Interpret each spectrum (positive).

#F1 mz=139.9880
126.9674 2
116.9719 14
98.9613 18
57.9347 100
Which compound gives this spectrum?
Likely inorganic or metal-containing ion. Estimated probability 0.80. Retention 11.0 min.

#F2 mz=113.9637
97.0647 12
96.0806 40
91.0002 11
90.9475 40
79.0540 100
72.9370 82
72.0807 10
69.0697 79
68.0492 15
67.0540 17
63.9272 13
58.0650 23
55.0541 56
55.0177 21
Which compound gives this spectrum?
No confident match or formula. Retention 11.0 min.

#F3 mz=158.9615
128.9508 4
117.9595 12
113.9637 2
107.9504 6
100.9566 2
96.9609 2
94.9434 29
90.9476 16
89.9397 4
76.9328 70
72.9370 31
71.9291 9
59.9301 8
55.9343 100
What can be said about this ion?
Likely inorganic or metal-containing ion. Estimated probability 0.80. Retention 11.1 min.

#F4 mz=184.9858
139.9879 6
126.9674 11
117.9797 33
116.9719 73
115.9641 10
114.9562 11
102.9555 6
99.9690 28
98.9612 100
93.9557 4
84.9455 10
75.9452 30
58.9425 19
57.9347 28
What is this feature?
Likely inorganic or metal-containing ion. Estimated probability 0.80. Retention 11.1 min.

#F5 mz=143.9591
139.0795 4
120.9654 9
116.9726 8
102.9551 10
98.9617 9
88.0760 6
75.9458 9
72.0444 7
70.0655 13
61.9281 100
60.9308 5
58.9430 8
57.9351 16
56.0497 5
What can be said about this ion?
Likely inorganic or metal-containing ion. Estimated probability 0.80. Retention 11.1 min.

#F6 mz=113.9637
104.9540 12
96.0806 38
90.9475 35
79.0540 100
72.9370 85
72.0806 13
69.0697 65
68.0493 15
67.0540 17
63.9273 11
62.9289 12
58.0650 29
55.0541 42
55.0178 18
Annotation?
Not annotated. Retention 11.1 min.

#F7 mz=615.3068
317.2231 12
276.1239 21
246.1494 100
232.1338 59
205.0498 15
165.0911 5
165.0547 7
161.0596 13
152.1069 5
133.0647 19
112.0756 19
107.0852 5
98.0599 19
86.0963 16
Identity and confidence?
Ion C36H43N2O7+, likely [M+H]+ of C36H42N2O7; structure open. Class: Benzodioxoles. A better scan would help confirm this. Estimated probability 0.71. Retention 11.2 min.
Fragment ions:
m/z 86.0963 C5H12N+
m/z 98.0599 C5H8NO+
m/z 107.0852 C8H11+
m/z 112.0756 C6H10NO+
m/z 133.0647 C9H9O+
m/z 152.1069 C9H14NO+
m/z 161.0596 C10H9O2+
m/z 165.0547 C9H9O3+
m/z 165.0911 C10H13O2+
m/z 205.0498 C11H9O4+
m/z 232.1338 C14H18NO2+
m/z 246.1494 C15H20NO2+
m/z 276.1239 C15H18NO4+
m/z 317.2231 C19H29N2O2+

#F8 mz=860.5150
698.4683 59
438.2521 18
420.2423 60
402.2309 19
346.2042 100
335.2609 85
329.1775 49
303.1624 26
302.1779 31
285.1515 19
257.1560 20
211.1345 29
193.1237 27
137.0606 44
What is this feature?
Unknown. Retention 11.2 min.

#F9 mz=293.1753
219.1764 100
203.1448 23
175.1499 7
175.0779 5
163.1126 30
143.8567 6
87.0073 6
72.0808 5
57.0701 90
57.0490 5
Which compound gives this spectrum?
Low-mass fragments fit 87.0073 C3H3O3+, 72.0808 C4H10N+, 57.0701 C4H9+. Retention 11.2 min.

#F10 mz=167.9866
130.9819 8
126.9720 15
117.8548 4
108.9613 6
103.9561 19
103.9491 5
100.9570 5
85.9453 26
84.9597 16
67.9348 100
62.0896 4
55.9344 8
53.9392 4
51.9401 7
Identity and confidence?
Likely inorganic or metal-containing ion. Estimated probability 0.80. Retention 11.2 min.

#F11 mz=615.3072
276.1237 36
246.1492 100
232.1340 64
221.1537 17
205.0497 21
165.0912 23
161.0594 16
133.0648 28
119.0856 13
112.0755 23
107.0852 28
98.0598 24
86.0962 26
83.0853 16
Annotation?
Ion C36H43N2O7+, likely [M+H]+ of C36H42N2O7; structure open. Class: Benzodioxoles. A better scan would help confirm this. Estimated probability 0.72. Retention 11.2 min.
Fragment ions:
m/z 83.0853 C6H11+
m/z 86.0962 C5H12N+
m/z 98.0598 C5H8NO+
m/z 107.0852 C8H11+
m/z 112.0755 C6H10NO+
m/z 119.0856 C9H11+
m/z 133.0648 C9H9O+
m/z 161.0594 C10H9O2+
m/z 165.0912 C10H13O2+
m/z 205.0497 C11H9O4+
m/z 221.1537 C14H21O2+
m/z 232.1340 C14H18NO2+
m/z 246.1492 C15H20NO2+
m/z 276.1237 C15H18NO4+

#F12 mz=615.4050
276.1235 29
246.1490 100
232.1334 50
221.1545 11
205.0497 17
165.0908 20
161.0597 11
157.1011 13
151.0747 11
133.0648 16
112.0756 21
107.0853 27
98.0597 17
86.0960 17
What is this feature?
Low-mass fragments fit 157.1011 C12H13+, 112.0756 C6H10NO+, 107.0853 C8H11+, 98.0597 C5H8NO+, 86.0960 C5H12N+. Often a marker: 86.0960 (leucine or isoleucine immonium); isomers are possible. Candidate ion formulas, none certain: C32H59N2O7S+ 0.39. Retention 11.2 min.

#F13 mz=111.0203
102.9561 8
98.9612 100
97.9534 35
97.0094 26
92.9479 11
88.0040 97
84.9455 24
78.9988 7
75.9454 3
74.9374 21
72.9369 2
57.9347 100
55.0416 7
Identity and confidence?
Likely inorganic or metal-containing ion. Estimated probability 0.80. Retention 11.2 min.

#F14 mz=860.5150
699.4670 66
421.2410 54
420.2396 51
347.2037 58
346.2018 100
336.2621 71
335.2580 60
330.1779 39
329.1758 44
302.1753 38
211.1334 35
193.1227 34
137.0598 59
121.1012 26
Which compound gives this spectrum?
Low-mass fragments fit 137.0598 C8H9O2+, 121.1012 C9H13+. Retention 11.2 min.

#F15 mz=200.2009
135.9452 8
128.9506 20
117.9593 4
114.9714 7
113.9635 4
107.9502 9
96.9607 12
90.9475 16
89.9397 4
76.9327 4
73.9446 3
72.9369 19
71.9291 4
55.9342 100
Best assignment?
The ion is C12H26NO+. Much of the strong signal is not assigned to this ion. Retention 11.2 min.

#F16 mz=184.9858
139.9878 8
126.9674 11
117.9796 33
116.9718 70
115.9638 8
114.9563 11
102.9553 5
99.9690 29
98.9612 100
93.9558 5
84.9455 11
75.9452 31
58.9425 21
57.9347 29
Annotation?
Likely inorganic or metal-containing ion. Estimated probability 0.80. Retention 11.2 min.

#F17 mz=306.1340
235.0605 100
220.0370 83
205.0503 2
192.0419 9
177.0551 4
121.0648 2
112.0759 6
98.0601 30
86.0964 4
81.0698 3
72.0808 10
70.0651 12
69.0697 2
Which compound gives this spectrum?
Tentatively COc1c(C=CC(=O)N2CCCC2)cc2c(c1OC)OCO2 or a related isomer (C16H19NO5, [M+H]+). Estimated probability 0.51. Retention 11.2 min.
Fragment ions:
m/z 70.0651 C4H8N+
m/z 72.0808 C4H10N+
m/z 86.0964 C5H12N+
m/z 98.0601 C5H8NO+
m/z 112.0759 C6H10NO+
m/z 177.0551 C10H9O3+
m/z 220.0370 C11H8O5+•
m/z 235.0605 C12H11O5+
Chance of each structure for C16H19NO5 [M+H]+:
COc1c(C=CC(=O)N2CCCC2)cc2c(c1OC)OCO2 29%
COc1cc(C=CC(=O)N2CCCC2)c(OC)c2c1OCO2 29%
not listed 42%

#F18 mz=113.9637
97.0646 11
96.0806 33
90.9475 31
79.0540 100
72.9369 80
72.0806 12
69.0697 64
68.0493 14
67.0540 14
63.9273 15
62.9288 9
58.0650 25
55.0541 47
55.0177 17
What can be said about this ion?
No annotation. Retention 11.3 min.

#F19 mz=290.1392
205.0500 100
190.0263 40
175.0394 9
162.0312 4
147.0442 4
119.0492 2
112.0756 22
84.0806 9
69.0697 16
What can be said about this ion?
Tentatively COc1cc2c(cc1C=CC(=O)N1CCCCC1)OCO2 or a related isomer (C16H19NO4, [M+H]+). Estimated probability 0.52. Retention 11.3 min.
Fragment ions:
m/z 69.0697 C5H9+
m/z 84.0806 C5H10N+
m/z 112.0756 C6H10NO+
m/z 147.0442 C9H7O2+
m/z 175.0394 C10H7O3+
m/z 190.0263 C10H6O4+•
m/z 205.0500 C11H9O4+
Chance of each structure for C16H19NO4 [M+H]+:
COc1cc2c(cc1C=CC(=O)N1CCCCC1)OCO2 40%
COc1cc(C=CC(=O)N2CCCCC2)cc2c1OCO2 4%
not listed 56%

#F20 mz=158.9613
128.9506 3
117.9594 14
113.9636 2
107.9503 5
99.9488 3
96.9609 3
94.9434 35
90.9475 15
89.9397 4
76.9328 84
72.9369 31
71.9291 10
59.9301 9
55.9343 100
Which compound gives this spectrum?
Likely inorganic or metal-containing ion. Estimated probability 0.80. Retention 11.3 min.

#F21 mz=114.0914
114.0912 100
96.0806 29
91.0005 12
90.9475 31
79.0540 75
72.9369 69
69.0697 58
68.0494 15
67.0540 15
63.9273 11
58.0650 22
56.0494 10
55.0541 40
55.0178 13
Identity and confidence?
Ion C6H12NO+, likely [M+H]+ of C6H11NO; structure open. Estimated probability 0.79. Retention 11.3 min.
Fragment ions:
m/z 55.0178 C3H3O+
m/z 55.0541 C4H7+
m/z 56.0494 C3H6N+
m/z 58.0650 C3H8N+
m/z 67.0540 C5H7+
m/z 68.0494 C4H6N+
m/z 69.0697 C5H9+
m/z 79.0540 C6H7+
m/z 96.0806 C6H10N+
m/z 114.0912 precursor
Chance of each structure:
Caprolactam, OC1=NCCCCC1 as [M+H]+ 12%
Aminocaproic acid, NCCCCCC(=O)O as [M+H-H2O]+ 4%
Leucine, CC(C)CC(N)C(=O)O as [M+H-H2O]+ 4%
3-iminohexan-2-one, CCCC(=N)C(C)=O as [M+H]+ 3%
not listed 77%

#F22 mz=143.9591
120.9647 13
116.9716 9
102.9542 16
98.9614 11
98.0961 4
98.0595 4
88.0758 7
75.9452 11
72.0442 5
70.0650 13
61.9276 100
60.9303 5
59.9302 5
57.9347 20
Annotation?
Likely inorganic or metal-containing ion. Estimated probability 0.80. Retention 11.3 min.

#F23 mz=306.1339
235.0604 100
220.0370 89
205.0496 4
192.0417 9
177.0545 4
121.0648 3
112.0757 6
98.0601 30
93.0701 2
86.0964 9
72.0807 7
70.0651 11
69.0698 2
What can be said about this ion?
Tentatively COc1c(C=CC(=O)N2CCCC2)cc2c(c1OC)OCO2 or a related isomer (C16H19NO5, [M+H]+). Estimated probability 0.50. Retention 11.3 min.
Fragment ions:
m/z 70.0651 C4H8N+
m/z 72.0807 C4H10N+
m/z 86.0964 C5H12N+
m/z 98.0601 C5H8NO+
m/z 112.0757 C6H10NO+
m/z 205.0496 C11H9O4+
m/z 220.0370 C11H8O5+•
m/z 235.0604 C12H11O5+
Chance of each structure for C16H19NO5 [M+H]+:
COc1c(C=CC(=O)N2CCCC2)cc2c(c1OC)OCO2 29%
COc1cc(C=CC(=O)N2CCCC2)c(OC)c2c1OCO2 29%
not listed 42%

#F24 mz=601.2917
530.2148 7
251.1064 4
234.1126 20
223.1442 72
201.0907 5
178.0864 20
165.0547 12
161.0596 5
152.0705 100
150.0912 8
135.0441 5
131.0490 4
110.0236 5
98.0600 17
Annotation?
Low-mass fragments fit 152.0705 C8H10NO2+, 150.0912 C9H12NO+, 98.0600 C5H8NO+. Candidate ion formulas, none certain: C35H41N2O7+ 0.17. Retention 11.3 min.

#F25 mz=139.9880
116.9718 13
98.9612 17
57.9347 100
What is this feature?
Likely inorganic or metal-containing ion. Estimated probability 0.80. Retention 11.3 min.

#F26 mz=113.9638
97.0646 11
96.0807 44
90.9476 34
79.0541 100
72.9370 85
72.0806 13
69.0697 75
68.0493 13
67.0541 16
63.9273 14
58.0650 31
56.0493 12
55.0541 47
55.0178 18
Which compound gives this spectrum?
Unassigned. Retention 11.3 min.

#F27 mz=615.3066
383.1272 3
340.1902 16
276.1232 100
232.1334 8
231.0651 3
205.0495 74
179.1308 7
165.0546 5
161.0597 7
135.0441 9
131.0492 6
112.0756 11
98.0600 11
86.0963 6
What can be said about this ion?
Ion C36H43N2O7+, likely [M+H]+ of C36H42N2O7; structure open. Class: Benzodioxoles. Estimated probability 0.77. Retention 11.3 min.
Fragment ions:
m/z 86.0963 C5H12N+
m/z 98.0600 C5H8NO+
m/z 112.0756 C6H10NO+
m/z 131.0492 C9H7O+
m/z 135.0441 C8H7O2+
m/z 161.0597 C10H9O2+
m/z 165.0546 C9H9O3+
m/z 205.0495 C11H9O4+
m/z 232.1334 C14H18NO2+
m/z 276.1232 C15H18NO4+
m/z 340.1902 C21H26NO3+

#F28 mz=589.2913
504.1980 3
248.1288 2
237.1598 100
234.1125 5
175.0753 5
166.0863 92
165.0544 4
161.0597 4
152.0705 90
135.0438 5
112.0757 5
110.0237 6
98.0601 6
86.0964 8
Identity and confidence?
Low-mass fragments fit 166.0863 C9H12NO2+, 152.0705 C8H10NO2+, 112.0757 C6H10NO+, 110.0237 C5H4NO2+, 98.0601 C5H8NO+, 86.0964 C5H12N+. Candidate ion formulas, none certain: C34H41N2O7+ 0.25. Retention 11.3 min.

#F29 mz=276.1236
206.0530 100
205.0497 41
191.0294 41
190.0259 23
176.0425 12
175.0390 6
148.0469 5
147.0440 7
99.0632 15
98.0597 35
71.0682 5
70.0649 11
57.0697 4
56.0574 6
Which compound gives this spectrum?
The ion is C15H18NO4+. Much of the strong signal is not assigned to this ion. Retention 11.4 min.

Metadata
Organism: Piper
Instrument: Orbitrap ID-X
Preparation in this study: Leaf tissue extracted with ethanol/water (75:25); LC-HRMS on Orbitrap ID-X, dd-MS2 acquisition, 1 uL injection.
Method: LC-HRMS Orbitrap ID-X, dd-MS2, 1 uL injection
Material: leaf
Extract: ethanol/water 75:25
Study: Piper Plants LC-HRMS Screening
